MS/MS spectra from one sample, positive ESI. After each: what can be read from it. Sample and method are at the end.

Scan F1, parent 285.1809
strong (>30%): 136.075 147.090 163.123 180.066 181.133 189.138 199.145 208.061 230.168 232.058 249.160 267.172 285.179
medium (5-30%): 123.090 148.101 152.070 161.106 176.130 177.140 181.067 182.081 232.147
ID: Best ion formula, uncertain: C14H25N2O4+. This scan alone may not settle the call. Estimated probability 0.72. Retention 3.2 min.
Peak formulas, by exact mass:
m/z 123.090 C7H11N2+
m/z 136.075 C8H10NO+
m/z 147.090 C9H11N2+
m/z 152.070 C8H10NO2+
m/z 163.123 C10H15N2+
m/z 176.130 C11H16N2+•
m/z 181.133 C10H17N2O+
m/z 182.081 C9H12NO3+
m/z 189.138 C12H17N2+
m/z 199.145 C10H19N2O2+
m/z 249.160 C14H21N2O2+
m/z 267.172 C14H23N2O3+
m/z 285.179 C14H25N2O4+ precursor

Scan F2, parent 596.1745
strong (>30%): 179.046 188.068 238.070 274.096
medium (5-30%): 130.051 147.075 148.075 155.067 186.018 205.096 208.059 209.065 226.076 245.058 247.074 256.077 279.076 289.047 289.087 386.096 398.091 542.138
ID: Formula: undetermined. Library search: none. Retention 2.7 min.

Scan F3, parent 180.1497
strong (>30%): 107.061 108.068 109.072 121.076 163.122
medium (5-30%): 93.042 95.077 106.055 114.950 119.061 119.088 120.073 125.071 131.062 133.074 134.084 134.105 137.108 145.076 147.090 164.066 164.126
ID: Ion C10H18N3+, likely [M+H]+ of C10H17N3; structure open. Estimated probability 0.81. Retention 3.4 min.
Peak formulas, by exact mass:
m/z 107.061 C6H7N2+
m/z 108.068 C6H8N2+•
m/z 121.076 C7H9N2+
m/z 134.084 C8H10N2+•
m/z 137.108 C8H13N2+
m/z 163.122 C10H15N2+

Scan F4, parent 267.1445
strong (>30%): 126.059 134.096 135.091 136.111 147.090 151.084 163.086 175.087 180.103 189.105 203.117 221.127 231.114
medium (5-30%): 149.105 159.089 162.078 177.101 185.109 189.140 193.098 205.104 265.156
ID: By mass alone: 135.091 C8H11N2+, 134.096 C9H12N+. Formula: undetermined. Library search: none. Retention 3.6 min.

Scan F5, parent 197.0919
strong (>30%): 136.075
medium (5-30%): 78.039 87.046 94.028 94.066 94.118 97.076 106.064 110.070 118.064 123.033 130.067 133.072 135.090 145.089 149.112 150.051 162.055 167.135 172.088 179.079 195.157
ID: Ion C9H13N2O3+, likely [M+H]+ of C9H12N2O3; structure open. Some main peaks are unassigned, so the spectrum may be mixed. Retention 3.5 min.

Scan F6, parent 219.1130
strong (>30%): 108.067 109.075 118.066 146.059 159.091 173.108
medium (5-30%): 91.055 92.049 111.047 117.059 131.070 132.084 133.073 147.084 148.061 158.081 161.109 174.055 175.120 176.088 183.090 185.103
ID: Ion C12H15N2O2+, likely [M+H]+ of C12H14N2O2; structure open. Estimated probability 0.87. Retention 3.6 min.
Peak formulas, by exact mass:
m/z 91.055 C7H7+
m/z 92.049 C6H6N+
m/z 108.067 C6H8N2+•
m/z 109.075 C6H9N2+
m/z 118.066 C8H8N+
m/z 146.059 C9H8NO+
m/z 159.091 C10H11N2+
m/z 173.108 C11H13N2+
m/z 174.055 C10H8NO2+
m/z 183.090 C12H11N2+

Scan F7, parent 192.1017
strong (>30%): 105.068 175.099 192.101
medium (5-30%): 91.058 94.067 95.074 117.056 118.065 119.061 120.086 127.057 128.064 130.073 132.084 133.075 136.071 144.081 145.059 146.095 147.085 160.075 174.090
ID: Ion formula C11H14NO2+; adduct and structure open. Some main peaks are unassigned, so the spectrum may be mixed. Retention 3.3 min.

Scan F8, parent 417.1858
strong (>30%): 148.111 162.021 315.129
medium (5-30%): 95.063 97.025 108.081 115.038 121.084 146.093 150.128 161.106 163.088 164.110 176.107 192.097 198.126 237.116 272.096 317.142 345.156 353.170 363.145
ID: Precursor loses CH2O2 + H2O to 353.170. By mass alone: 150.128 C10H16N+, 108.081 C7H10N+. Formula: undetermined. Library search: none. Retention 3.2 min.

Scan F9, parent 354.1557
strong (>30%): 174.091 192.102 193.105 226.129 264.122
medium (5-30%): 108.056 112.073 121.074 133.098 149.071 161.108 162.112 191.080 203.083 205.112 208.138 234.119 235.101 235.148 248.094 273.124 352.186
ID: Precursor loses C6H10O5 to 192.102, C6H12O6 to 174.091. Formula: undetermined. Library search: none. Retention 3.2 min.

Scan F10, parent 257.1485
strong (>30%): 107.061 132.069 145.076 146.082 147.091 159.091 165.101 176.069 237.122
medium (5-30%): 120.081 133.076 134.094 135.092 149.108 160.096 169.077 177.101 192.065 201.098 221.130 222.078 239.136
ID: Ion C12H21N2O4+, likely [M+H]+ of C12H20N2O4; structure open. Estimated probability 0.79. Retention 3.4 min.
Peak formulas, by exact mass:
m/z 107.061 C6H7N2+
m/z 120.081 C8H10N+
m/z 132.069 C8H8N2+•
m/z 133.076 C8H9N2+
m/z 135.092 C8H11N2+
m/z 145.076 C9H9N2+
m/z 147.091 C9H11N2+
m/z 149.108 C9H13N2+
m/z 159.091 C10H11N2+
m/z 160.096 C7H14NO3+
m/z 176.069 C10H10NO2+
m/z 177.101 C10H13N2O+
m/z 221.130 C12H17N2O2+

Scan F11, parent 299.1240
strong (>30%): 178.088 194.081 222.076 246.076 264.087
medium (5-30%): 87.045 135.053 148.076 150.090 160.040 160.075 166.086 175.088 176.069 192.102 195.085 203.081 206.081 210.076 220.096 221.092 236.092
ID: Best ion formula, uncertain: C13H19N2O6+. Estimated probability 0.81. Retention 3.4 min.
Peak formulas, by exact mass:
m/z 87.045 C4H7O2+
m/z 148.076 C9H10NO+
m/z 150.090 C9H12NO+
m/z 160.040 C9H6NO2+
m/z 160.075 C10H10NO+
m/z 166.086 C9H12NO2+
m/z 176.069 C10H10NO2+
m/z 192.102 C11H14NO2+
m/z 194.081 C10H12NO3+
m/z 203.081 C11H11N2O2+
m/z 206.081 C11H12NO3+
m/z 210.076 C10H12NO4+
m/z 220.096 C12H14NO3+
m/z 221.092 C11H13N2O3+
m/z 222.076 C11H12NO4+
m/z 236.092 C12H14NO4+
m/z 246.076 C13H12NO4+
m/z 264.087 C13H14NO5+

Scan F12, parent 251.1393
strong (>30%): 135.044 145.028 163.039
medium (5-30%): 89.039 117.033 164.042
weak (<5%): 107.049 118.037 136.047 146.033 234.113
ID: Likely Caffeoyl putrescin, NCCCCNC(=O)C=Cc1ccc(O)c(O)c1 (C13H18N2O3, [M+H]+). Class: Cinnamic acids and derivatives. Estimated probability 0.88. Retention 3.4 min.
Peak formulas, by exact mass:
m/z 89.039 C7H5+
m/z 117.033 C8H5O+
m/z 135.044 C8H7O2+ from *C=Cc1ccc(O)c(O)c1
m/z 163.039 C9H7O3+ caffeoyl acylium
Ranked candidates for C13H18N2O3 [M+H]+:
Caffeoyl putrescin, NCCCCNC(=O)C=Cc1ccc(O)c(O)c1: 88%
none of these: 12%

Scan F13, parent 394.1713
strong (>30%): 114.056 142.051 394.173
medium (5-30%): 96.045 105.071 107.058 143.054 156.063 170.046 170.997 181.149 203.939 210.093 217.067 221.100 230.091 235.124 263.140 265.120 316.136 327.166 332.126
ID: By mass alone: 96.045 C5H6NO+. Formula: undetermined. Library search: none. Retention 3.2 min.

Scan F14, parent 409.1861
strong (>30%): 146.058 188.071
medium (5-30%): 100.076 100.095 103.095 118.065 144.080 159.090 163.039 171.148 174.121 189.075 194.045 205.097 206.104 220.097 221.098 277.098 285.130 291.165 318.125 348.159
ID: Ion C22H25N4O4+, likely [M+H]+ of C22H24N4O4; structure open. Estimated probability 0.83. Retention 2.8 min.
Peak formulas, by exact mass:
m/z 100.076 C5H10NO+
m/z 118.065 C8H8N+
m/z 144.080 C10H10N+
m/z 163.039 C9H7O3+
m/z 188.071 C11H10NO2+
m/z 194.045 C9H8NO4+
m/z 205.097 C11H13N2O2+
m/z 220.097 C12H14NO3+
m/z 277.098 C17H13N2O2+

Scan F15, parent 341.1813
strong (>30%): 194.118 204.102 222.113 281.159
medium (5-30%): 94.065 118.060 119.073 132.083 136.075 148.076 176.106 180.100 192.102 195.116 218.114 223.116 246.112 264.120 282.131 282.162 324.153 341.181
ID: Precursor loses NH3 to 324.153, C2H4O2 to 281.159. By mass alone: 94.065 C6H8N+. Formula candidates: C15H25N4O5+ (score 0.42, explains 89%). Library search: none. Retention 3.3 min.

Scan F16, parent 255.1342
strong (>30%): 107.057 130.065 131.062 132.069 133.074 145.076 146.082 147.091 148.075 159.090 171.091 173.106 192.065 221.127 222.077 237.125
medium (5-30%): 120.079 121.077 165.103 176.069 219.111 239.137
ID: Best ion formula, uncertain: C12H19N2O4+. Estimated probability 0.68. Retention 3.4 min.
Peak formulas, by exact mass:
m/z 121.077 C7H9N2+
m/z 130.065 C9H8N+
m/z 132.069 C8H8N2+•
m/z 145.076 C9H9N2+
m/z 146.082 C6H12NO3+
m/z 147.091 C9H11N2+
m/z 148.075 C9H10NO+
m/z 165.103 C9H13N2O+
m/z 171.091 C11H11N2+
m/z 173.106 C11H13N2+
m/z 192.065 C10H10NO3+
m/z 237.125 C12H17N2O3+

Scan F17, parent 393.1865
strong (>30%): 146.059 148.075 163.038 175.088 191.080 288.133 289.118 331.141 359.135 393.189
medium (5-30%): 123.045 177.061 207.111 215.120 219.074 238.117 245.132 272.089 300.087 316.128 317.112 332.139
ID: By mass alone: 123.045 C7H7O2+. Formula: undetermined. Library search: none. Retention 3.6 min.

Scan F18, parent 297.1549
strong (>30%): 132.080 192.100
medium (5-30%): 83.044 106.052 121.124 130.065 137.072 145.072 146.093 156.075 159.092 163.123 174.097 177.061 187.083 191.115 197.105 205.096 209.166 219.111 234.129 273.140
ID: Precursor loses C6H8O6 to 121.124. By mass alone: 132.080 C9H10N+, 130.065 C9H8N+. Formula: undetermined. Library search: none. Retention 3.2 min.

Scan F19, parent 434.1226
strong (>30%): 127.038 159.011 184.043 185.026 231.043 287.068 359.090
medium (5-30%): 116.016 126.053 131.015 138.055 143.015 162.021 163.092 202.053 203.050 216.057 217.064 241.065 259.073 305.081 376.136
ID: Ion C16H24N3O9S+, likely [M+H]+ of C16H23N3O9S; structure open. Class: Carboxylic acids and derivatives. This scan alone may not settle the call. Estimated probability 0.84. Retention 3.5 min.
Peak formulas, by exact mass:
m/z 116.016 C4H6NOS+
m/z 127.038 C6H7O3+
m/z 131.015 C5H7O2S+
m/z 138.055 C7H8NO2+
m/z 159.011 C6H7O3S+
m/z 162.021 C5H8NO3S+
m/z 184.043 C8H10NO2S+
m/z 185.026 C8H9O3S+
m/z 202.053 C8H12NO3S+
m/z 231.043 C8H11N2O4S+
m/z 259.073 C10H15N2O4S+
m/z 305.081 C11H17N2O6S+
m/z 359.090 C14H19N2O7S+
m/z 376.136 C14H22N3O9+

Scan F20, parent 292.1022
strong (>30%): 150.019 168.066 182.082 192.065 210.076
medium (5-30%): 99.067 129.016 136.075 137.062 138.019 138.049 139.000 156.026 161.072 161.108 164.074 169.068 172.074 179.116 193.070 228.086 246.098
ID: Best ion formula, uncertain: C11H18NO8+. Class: Carboxylic acids and derivatives. Estimated probability 0.82. Retention 2.8 min.
Peak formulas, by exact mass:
m/z 136.075 C8H10NO+
m/z 138.019 C6H4NO3+
m/z 150.019 C7H4NO3+
m/z 168.066 C8H10NO3+
m/z 182.082 C9H12NO3+
m/z 192.065 C10H10NO3+
m/z 210.076 C10H12NO4+
m/z 228.086 C10H14NO5+
m/z 246.098 C10H16NO6+
Ranked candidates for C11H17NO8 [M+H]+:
neodysiherbaine A, NC(CC1(C(=O)O)CC2OCC(O)C(O)C2O1)C(=O)O: 14%
N-Fructosyl pyroglutamate, O=C(O)C1CCC(=O)N1CC1(O)OC(CO)C(O)C1O: 4%
CC(CC(=O)O)C(NC(CCC(=O)O)C(=O)O)C(=O)O (in silico): 3%
none of these: 79%

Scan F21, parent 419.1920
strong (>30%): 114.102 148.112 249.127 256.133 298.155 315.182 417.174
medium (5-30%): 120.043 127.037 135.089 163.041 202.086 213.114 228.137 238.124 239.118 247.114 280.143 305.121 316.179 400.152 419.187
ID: By mass alone: 148.112 C10H14N+. Formula candidates: C20H27N4O6+ (score 0.21, explains 88%). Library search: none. Retention 3.5 min.

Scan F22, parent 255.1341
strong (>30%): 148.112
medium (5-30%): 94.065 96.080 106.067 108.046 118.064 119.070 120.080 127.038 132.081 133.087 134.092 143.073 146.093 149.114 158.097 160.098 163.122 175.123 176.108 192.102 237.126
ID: Ion C12H19N2O4+, likely [M+H]+ of C12H18N2O4; structure open. Estimated probability 0.87. Retention 2.7 min.
Peak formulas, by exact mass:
m/z 94.065 C6H8N+
m/z 96.080 C6H10N+
m/z 119.070 C5H11O3+
m/z 120.080 C8H10N+
m/z 127.038 C6H7O3+
m/z 132.081 C9H10N+
m/z 133.087 C6H13O3+
m/z 148.112 C10H14N+
m/z 158.097 C11H12N+
m/z 163.122 C10H15N2+
m/z 175.123 C11H15N2+
m/z 176.108 C11H14NO+
m/z 192.102 C11H14NO2+
Ranked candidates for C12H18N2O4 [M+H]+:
pyrraline, NC(CCCCn1c(C=O)ccc1CO)C(=O)O: 30%
none of these: 70%

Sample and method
Source: Solanum tuberosum
Mass spectrometer: maXis Impact
Strain: Mountain Rose
Material: potato tuber
Treatment: Fries
Flesh color: Red
Method: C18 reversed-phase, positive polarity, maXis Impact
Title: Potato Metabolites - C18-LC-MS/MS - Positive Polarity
Keywords: Potato metabolites
Accession: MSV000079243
